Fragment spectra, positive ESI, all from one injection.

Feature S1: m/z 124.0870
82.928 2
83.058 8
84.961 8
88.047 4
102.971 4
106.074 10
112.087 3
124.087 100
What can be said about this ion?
Ion formula probably C6H10N3+. Observed at 3.7 min.

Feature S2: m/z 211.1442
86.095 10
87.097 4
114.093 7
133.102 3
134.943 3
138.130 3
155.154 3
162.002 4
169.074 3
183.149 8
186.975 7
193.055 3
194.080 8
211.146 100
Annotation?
Neutral losses: CO to 183.149. By mass alone: 155.154 C9H19N2+. Observed at 3.7 min.

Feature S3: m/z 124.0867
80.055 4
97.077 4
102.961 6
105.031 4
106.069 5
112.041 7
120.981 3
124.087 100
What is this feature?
Ion formula probably C6H10N3+. A better scan would help confirm this. Observed at 3.8 min.

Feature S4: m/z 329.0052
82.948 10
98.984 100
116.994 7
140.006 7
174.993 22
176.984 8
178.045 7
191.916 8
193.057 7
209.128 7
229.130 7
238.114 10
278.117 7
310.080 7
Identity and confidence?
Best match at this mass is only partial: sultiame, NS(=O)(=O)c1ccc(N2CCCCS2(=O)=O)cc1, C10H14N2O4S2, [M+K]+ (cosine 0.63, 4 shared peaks). Observed at 3.8 min.

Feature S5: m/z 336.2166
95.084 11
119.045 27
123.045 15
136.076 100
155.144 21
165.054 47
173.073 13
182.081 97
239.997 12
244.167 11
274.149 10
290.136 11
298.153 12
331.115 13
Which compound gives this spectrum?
Likely C10:0 N-Acyl Tyrosine, CCCCCCCCCC(=O)NC(Cc1ccc(O)cc1)C(=O)O or a close isomer (C19H29NO4, [M+H]+). Class: Carboxylic acids and derivatives. (p = 0.75). Observed at 3.8 min.
Peak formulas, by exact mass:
  m/z 123.045 C7H7O2+
  m/z 136.076 C8H10NO+
  m/z 165.054 C9H9O3+ loss of C10H21NO
  m/z 182.081 C9H12NO3+ loss of C10H18O
Structure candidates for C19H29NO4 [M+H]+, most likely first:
  C10:0 N-Acyl Tyrosine, CCCCCCCCCC(=O)NC(Cc1ccc(O)cc1)C(=O)O: 0.43
  other: 0.57

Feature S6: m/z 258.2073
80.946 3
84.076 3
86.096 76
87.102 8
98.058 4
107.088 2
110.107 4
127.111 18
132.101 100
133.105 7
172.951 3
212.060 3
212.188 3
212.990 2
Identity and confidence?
Likely formula C14H27NO3 ([M+H]+, ion C14H28NO3+). Class: Carboxylic acids and derivatives. A better scan would help confirm this. (p = 0.87). Observed at 3.8 min.
Peak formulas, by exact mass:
  m/z 86.096 C5H12N+ loss of C9H16O3
  m/z 132.101 C6H14NO2+ loss of C8H14O

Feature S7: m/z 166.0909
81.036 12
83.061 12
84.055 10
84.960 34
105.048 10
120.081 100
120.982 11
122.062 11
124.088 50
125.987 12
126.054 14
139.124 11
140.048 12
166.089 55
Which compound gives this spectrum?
No confident match or formula. Observed at 3.8 min.

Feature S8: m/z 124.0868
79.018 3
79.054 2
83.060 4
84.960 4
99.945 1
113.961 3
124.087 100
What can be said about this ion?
The ion is C6H10N3+. A better scan would help confirm this. Observed at 3.9 min.

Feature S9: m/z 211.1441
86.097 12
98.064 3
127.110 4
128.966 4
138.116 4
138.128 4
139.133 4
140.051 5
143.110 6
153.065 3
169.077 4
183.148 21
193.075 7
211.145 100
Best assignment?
Ion formula probably C11H19N2O2+. Observed at 3.9 min.

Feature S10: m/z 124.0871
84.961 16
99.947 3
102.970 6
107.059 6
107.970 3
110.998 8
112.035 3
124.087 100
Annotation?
Likely formula C6H9N3 ([M+H]+, ion C6H10N3+). Observed at 3.9 min.

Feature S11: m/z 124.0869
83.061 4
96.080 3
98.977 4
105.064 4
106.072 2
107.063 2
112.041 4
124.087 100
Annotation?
The ion is C6H10N3+. A better scan would help confirm this. Observed at 3.9 min.

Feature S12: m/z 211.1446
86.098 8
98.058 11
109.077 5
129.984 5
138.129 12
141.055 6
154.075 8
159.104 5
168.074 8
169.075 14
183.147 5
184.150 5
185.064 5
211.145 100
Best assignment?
The ion is C11H19N2O2+. Observed at 3.9 min.

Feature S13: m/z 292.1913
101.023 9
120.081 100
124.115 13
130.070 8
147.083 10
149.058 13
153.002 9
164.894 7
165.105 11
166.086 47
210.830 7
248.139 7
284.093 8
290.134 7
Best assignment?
Tentatively Phe-C8:0, CCCCCCCC(=O)NC(Cc1ccccc1)C(=O)O or a related isomer (C17H25NO3, [M+H]+). Class: Carboxylic acids and derivatives. (p = 0.58). Observed at 3.9 min.
Peak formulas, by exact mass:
  m/z 101.023 C4H5O3+ loss of C13H21N
  m/z 120.081 C8H10N+ loss of C9H16O3
  m/z 166.086 C9H12NO2+ loss of C8H14O
Structure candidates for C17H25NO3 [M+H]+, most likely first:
  Phe-C8:0, CCCCCCCC(=O)NC(Cc1ccccc1)C(=O)O: 0.43
  other: 0.57

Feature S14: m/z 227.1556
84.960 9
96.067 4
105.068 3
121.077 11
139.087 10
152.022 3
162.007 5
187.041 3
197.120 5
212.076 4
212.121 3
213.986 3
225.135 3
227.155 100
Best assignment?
The ion is C15H19N2+. A better scan would help confirm this. Observed at 3.9 min.

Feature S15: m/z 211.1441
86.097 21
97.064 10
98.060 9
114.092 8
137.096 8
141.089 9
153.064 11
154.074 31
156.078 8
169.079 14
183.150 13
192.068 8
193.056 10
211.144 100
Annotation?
Tentatively Cyclo(proline-leucine), CC(C)CC1NC(=O)C2CCCN2C1=O or a related isomer (C11H18N2O2, [M+H]+). Class: Carboxylic acids and derivatives. (p = 0.60). Observed at 3.9 min.
Peak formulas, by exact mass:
  m/z 86.097 C5H12N+ loss of C6H7NO2
  m/z 97.064 C6H9O+ loss of C5H10N2O
  m/z 98.060 C5H8NO+ loss of C6H11NO
  m/z 114.092 C6H12NO+ loss of C5H7NO
  m/z 137.096 C9H13O+ loss of C2H6N2O
  m/z 154.074 C7H10N2O2+•
  m/z 183.150 C10H19N2O+ loss of CO
  m/z 211.144 C11H19N2O2+ (precursor)
Structure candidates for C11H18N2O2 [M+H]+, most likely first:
  Cyclo(proline-leucine), CC(C)CC1NC(=O)C2CCCN2C1=O: 0.39
  other: 0.61

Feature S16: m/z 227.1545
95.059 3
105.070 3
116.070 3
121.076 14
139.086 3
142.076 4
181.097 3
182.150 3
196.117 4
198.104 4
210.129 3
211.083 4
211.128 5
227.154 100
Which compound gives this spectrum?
Likely formula C15H18N2 ([M+H]+, ion C15H19N2+). Observed at 4.0 min.

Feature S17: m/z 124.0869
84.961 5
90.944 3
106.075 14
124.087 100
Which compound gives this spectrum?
Ion formula probably C6H10N3+. Observed at 4.0 min.

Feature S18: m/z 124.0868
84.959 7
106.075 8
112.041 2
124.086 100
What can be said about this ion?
Ion formula probably C6H10N3+. Observed at 4.0 min.

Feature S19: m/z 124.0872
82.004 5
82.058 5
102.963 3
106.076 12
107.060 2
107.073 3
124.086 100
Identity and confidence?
Likely formula C6H9N3 ([M+H]+, ion C6H10N3+). Observed at 4.0 min.

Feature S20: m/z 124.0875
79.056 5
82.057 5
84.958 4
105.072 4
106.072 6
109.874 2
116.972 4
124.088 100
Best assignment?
The ion is C6H10N3+. A better scan would help confirm this. Observed at 4.0 min.

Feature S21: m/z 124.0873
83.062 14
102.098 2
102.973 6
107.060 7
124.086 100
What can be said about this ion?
The ion is C6H10N3+. Observed at 4.1 min.

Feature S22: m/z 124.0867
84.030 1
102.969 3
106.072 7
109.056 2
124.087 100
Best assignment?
The ion is C6H10N3+. A better scan would help confirm this. Observed at 4.1 min.

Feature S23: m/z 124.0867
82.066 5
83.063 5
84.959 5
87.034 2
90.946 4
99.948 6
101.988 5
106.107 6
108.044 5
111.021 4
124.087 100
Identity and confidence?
Ion formula probably C6H10N3+. A better scan would help confirm this. Observed at 4.1 min.

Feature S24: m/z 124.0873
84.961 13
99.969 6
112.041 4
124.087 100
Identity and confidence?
Ion formula probably C6H10N3+. Observed at 4.1 min.

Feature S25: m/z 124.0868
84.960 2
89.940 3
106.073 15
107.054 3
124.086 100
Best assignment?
The ion is C6H10N3+. A better scan would help confirm this. Observed at 4.3 min.

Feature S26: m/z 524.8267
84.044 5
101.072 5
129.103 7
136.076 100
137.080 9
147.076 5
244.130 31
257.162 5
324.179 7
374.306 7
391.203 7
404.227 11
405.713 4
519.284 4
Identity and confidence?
By mass alone: 136.076 C8H10NO+, 129.103 C6H13N2O+. Possible markers: 136.076 (tyrosine immonium). Observed at 4.4 min.

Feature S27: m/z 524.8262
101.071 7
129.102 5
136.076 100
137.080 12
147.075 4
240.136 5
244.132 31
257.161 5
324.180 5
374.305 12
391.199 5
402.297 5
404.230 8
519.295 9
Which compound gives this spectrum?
By mass alone: 136.076 C8H10NO+, 129.102 C6H13N2O+, 101.071 C4H9N2O+. Possible markers: 136.076 (tyrosine immonium). Observed at 4.4 min.

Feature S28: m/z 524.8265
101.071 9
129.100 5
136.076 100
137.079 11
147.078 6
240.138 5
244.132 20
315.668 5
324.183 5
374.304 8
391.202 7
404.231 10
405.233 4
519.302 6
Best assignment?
By mass alone: 136.076 C8H10NO+, 101.071 C4H9N2O+. Possible markers: 136.076 (tyrosine immonium). Observed at 4.4 min.

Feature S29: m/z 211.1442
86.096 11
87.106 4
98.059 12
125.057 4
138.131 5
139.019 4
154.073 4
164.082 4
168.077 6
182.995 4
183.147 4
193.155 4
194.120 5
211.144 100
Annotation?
Ion formula probably C11H19N2O2+. Observed at 4.5 min.

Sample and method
Organism or sample type: Escherichia coli
MS platform: maXis 4G
Preparation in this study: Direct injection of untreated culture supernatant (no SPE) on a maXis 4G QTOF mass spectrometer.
Extract: untreated, no SPE
Method: direct injection, maXis 4G
Material: culture supernatant
Setting: American Gut bloom isolates
Title: AMG Bloom Attack untreated supernatant
Repository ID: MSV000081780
